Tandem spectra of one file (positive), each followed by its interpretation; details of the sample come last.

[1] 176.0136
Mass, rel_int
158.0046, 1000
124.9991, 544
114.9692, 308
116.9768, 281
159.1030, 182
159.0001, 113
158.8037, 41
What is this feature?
Reads as inorganic or metal-containing ion. A better scan would help confirm this. RT = 60 s

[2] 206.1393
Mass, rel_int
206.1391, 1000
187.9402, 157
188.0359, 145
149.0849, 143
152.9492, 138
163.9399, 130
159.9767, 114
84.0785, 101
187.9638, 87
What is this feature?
Tentative composition C9H20NO4+. A better scan would help confirm this. RT = 63 s

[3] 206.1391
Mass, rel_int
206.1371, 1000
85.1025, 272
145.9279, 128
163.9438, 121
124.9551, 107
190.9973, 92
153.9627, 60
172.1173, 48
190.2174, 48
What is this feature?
Tentative composition C9H20NO4+. RT = 66 s

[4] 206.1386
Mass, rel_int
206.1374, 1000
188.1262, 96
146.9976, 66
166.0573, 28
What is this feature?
Composition C9H20NO4+; not identified further. A better scan would help confirm this. RT = 67 s

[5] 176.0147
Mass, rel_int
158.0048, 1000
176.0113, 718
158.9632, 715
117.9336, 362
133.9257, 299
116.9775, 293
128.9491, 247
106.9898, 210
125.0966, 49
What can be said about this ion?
Reads as inorganic or metal-containing ion. A better scan would help confirm this. RT = 69 s

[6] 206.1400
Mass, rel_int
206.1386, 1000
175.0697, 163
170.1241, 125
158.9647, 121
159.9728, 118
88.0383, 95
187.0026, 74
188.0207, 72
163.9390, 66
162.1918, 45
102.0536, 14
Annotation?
Tentative composition C9H20NO4+. A better scan would help confirm this. RT = 77 s

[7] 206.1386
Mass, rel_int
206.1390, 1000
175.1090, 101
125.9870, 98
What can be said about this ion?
Tentative composition C9H20NO4+. A better scan would help confirm this. RT = 83 s

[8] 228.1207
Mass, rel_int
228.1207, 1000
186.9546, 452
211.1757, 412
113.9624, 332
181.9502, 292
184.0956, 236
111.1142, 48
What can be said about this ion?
Tentative composition C9H19NNaO4+. This ion alone may not settle the call. Much of the strong signal is not assigned to this ion. RT = 86 s

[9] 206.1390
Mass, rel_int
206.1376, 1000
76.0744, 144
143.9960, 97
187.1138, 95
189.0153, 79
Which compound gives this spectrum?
Composition C9H20NO4+; not identified further. A better scan would help confirm this. RT = 89 s

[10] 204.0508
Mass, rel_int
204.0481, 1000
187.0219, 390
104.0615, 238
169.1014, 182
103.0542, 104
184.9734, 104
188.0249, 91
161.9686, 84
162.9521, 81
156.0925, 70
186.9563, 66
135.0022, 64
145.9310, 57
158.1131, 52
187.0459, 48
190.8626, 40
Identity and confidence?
Tentative composition C8H11FNO2S+. A better scan would help confirm this. RT = 91 s

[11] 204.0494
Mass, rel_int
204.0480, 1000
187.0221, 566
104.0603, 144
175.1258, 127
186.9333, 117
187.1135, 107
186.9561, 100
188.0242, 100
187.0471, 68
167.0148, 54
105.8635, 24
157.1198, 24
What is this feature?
Composition C8H11FNO2S+; not identified further. A better scan would help confirm this. RT = 92 s

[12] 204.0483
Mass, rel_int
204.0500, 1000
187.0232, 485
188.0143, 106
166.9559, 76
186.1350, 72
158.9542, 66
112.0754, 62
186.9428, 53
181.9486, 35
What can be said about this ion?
Tentatively 4-(2-Aminoethyl)benzenesulfonyl fluoride, NCCc1ccc(S(=O)(=O)F)cc1 (C8H10FNO2S, [M+H]+). Likely class: Benzene and substituted derivatives. A better scan would help confirm this. RT = 93 s.
Peak assignments: 112.0754 C6H10NO+ loss of C2HFOS; 187.0232 C8H8FO2S+ loss of NH3; 204.0500 C8H11FNO2S+ (precursor)
Ranked candidates for C8H10FNO2S [M+H]+: 4-(2-Aminoethyl)benzenesulfonyl fluoride, NCCc1ccc(S(=O)(=O)F)cc1, p=0.55; 3-(2-aminoethyl)benzenesulfonyl fluoride, NCCc1cccc(S(=O)(=O)F)c1, p=0.05; something else, p=0.40

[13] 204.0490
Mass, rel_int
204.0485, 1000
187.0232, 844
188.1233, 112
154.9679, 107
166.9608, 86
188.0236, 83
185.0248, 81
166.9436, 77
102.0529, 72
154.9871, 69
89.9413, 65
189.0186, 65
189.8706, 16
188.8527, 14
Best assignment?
Tentative composition C8H11FNO2S+. Likely class: Benzene and substituted derivatives. RT = 96 s.
Peak assignments: 187.0232 C8H8FO2S+ loss of NH3; 204.0485 C8H11FNO2S+ (precursor)

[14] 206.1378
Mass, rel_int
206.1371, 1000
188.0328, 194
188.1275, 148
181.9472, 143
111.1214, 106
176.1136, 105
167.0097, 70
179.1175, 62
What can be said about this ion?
Tentative composition C9H20NO4+. A better scan would help confirm this. RT = 97 s

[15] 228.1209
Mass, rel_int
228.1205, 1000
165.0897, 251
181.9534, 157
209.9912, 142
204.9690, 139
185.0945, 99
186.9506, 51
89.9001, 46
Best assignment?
Composition C9H19NNaO4+; not identified further. This ion alone may not settle the call. RT = 98 s

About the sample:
Organism or sample type: Homo sapiens
Acquired on: maXis
Preparation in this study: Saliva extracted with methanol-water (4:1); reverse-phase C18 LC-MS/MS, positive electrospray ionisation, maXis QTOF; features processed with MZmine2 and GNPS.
Sample: dentition stage: Mixed; material: saliva; clinical group: healthy, caries free; extract: methanol-water (4:1); method: C18 reverse phase, ESI positive, maXis
Study: Children Saliva
